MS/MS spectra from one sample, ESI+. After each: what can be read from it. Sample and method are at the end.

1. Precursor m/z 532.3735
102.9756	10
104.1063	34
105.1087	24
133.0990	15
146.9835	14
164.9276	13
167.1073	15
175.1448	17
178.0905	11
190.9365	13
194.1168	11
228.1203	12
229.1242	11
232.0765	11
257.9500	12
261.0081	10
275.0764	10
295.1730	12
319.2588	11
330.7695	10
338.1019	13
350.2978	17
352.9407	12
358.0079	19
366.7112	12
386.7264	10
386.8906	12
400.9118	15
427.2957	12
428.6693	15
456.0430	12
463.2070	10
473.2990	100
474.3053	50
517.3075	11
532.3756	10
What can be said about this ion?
A weak lead: LPC O-18:0, C26H56NO6P, [M+Na]+. RT = 7.3 min

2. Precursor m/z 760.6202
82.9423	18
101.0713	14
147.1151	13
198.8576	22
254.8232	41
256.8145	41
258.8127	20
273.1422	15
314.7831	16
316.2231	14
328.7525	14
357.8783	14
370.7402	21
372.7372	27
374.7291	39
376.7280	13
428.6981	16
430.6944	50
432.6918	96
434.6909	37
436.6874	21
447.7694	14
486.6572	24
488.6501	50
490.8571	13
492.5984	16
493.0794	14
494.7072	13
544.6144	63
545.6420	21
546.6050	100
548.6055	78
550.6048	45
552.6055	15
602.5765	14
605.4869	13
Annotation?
Tentative composition C43H87NO7P+. Much of the strong signal is not assigned to this ion. RT = 11.4 min

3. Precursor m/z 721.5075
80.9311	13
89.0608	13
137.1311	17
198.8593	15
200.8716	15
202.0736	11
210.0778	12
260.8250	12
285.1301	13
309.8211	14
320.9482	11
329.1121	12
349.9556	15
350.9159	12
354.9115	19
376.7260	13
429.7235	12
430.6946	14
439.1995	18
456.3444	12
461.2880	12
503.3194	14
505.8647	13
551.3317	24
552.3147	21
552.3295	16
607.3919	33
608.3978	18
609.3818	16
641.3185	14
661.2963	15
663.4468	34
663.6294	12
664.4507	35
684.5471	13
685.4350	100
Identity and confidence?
Tentative composition C44H70N2O4P+. Another ion of the same compound would help confirm this. Much of the strong signal is not assigned to this ion. RT = 11.1 min

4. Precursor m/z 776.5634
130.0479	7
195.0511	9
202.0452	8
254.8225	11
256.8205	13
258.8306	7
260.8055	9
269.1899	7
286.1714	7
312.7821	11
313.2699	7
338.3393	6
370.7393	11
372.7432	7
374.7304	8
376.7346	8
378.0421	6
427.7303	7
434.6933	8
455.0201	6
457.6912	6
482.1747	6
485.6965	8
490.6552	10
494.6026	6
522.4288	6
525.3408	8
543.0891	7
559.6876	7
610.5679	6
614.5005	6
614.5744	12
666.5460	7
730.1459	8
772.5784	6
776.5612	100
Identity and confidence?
Tentative composition C43H79NNaO9+. Another ion of the same compound would help confirm this. RT = 9.9 min

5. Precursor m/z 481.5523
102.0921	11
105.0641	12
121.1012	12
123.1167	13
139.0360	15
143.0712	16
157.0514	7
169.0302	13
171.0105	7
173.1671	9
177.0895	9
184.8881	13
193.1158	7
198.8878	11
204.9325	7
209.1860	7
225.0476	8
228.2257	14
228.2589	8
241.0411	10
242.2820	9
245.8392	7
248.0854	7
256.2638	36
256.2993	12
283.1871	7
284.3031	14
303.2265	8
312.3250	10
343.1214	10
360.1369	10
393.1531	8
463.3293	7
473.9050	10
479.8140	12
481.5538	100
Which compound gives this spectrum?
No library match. No confident formula. RT = 9.7 min

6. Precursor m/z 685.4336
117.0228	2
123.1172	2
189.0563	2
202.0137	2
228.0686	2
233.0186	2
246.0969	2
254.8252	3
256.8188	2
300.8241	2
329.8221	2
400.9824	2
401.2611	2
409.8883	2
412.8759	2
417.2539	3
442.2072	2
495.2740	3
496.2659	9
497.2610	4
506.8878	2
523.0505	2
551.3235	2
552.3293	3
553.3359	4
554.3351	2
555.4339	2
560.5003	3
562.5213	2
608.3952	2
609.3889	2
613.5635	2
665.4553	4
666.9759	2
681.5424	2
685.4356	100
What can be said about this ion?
Composition C42H63NaO4P+; not identified further. Another ion of the same compound would help confirm this. RT = 11.1 min

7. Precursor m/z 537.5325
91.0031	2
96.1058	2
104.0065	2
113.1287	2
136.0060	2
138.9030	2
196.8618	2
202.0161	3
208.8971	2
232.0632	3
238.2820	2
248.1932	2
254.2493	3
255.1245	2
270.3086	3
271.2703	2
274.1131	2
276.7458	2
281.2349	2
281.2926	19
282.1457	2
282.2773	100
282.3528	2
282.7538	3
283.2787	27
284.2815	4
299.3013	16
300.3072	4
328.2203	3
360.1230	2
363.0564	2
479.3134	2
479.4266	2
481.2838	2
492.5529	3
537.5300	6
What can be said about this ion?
Tentative composition C34H69N2O2+. This scan alone may not settle the call. RT = 12.2 min

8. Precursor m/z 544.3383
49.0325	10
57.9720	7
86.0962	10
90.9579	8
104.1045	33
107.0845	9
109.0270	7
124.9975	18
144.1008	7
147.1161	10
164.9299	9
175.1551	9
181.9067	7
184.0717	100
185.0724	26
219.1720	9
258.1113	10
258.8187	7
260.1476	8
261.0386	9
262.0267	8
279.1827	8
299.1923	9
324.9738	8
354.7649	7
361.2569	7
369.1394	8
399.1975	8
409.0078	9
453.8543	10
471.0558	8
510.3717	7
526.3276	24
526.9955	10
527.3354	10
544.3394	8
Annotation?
Composition C28H51NO7P+; not identified further. RT = 6.1 min

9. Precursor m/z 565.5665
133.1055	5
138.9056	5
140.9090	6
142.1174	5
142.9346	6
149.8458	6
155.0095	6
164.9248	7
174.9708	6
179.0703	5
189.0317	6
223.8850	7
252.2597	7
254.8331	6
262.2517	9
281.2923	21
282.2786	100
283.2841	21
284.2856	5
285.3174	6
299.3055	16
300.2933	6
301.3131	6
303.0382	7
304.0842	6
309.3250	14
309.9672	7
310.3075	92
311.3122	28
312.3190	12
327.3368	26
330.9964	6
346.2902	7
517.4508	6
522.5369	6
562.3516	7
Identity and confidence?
Composition C36H73N2O2+; not identified further. This scan alone may not settle the call. RT = 10.5 min

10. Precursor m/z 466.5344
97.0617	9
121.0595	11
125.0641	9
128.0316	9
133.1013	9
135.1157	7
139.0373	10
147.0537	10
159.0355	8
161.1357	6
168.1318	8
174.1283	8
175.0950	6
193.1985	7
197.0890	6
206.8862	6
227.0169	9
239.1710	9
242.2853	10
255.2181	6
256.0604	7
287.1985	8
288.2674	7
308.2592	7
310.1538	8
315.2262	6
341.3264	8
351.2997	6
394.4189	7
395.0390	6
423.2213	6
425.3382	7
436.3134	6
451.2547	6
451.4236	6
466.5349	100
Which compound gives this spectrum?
Tentative composition C32H68N+. RT = 9.3 min

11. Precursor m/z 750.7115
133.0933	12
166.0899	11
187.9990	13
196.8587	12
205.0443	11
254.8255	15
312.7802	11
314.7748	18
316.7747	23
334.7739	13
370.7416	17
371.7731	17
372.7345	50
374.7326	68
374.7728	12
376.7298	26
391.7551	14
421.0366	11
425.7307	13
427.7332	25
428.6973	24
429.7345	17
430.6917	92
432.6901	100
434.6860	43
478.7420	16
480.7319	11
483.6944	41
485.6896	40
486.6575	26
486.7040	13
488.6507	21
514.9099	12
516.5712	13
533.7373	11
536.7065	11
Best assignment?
Tentative composition C51H92NO2+. Much of the strong signal is not assigned to this ion. RT = 11.4 min

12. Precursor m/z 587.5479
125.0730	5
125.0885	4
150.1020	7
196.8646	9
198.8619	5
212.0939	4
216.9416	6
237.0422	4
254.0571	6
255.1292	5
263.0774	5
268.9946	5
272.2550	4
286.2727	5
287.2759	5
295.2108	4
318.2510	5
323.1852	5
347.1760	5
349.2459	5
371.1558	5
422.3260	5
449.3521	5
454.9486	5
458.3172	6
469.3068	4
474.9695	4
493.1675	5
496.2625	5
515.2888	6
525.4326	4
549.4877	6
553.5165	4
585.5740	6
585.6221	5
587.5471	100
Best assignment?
Tentative composition C36H72N2NaO2+. Another ion of the same compound would help confirm this. RT = 10.5 min

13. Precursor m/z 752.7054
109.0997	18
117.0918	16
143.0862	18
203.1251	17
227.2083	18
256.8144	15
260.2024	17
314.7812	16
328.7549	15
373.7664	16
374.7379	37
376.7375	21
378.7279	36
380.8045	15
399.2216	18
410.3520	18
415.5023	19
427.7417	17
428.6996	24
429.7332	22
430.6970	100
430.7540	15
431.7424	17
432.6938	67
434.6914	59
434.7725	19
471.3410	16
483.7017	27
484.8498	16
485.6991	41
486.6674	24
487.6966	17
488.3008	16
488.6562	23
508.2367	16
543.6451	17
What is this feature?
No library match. No confident formula. RT = 10.1 min

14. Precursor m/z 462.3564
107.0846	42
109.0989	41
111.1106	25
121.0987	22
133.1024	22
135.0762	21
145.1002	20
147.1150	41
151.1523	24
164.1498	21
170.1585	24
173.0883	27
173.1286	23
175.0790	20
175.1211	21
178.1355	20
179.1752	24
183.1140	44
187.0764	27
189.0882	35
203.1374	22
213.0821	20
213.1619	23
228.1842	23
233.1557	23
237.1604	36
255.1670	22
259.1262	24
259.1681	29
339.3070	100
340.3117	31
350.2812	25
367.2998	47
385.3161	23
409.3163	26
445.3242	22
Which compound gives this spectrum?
Tentative composition C28H48NO4+. Much of the strong signal is not assigned to this ion. RT = 9.3 min

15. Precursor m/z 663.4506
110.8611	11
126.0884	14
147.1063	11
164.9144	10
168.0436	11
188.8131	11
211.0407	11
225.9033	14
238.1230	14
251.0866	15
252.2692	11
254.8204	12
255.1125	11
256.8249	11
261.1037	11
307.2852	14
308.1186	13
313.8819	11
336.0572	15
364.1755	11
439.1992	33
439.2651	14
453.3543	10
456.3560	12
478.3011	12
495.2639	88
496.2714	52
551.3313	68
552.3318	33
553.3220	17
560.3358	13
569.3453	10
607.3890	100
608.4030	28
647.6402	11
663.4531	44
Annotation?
[M+H]+ of C42H63O4P; a weak lead is Tris(2,4-di-tert-butylphenyl)phosphate, CC(C)(C)c1ccc(OP(=O)(Oc2ccc(C(C)(C)C)cc2C(C)(C)C)Oc2ccc(C(C)(C)C)cc2C(C)(C)C)c(C(C)(C)C)c1 or something close to it. RT = 11.1 min

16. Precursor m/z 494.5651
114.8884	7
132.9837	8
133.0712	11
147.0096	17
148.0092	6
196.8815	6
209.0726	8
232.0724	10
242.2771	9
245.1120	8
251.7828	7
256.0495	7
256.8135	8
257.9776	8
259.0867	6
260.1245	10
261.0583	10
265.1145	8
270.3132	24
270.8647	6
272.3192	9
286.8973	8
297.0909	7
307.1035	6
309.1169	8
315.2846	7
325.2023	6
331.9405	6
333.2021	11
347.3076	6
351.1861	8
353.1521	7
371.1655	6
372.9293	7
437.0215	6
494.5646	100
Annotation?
Tentative composition C34H72N+. RT = 11.1 min

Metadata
Species named by the depositors: Porites
Instrument: maXis
Method: maXis QTOF
Data set: Coral Interface Metabolomics
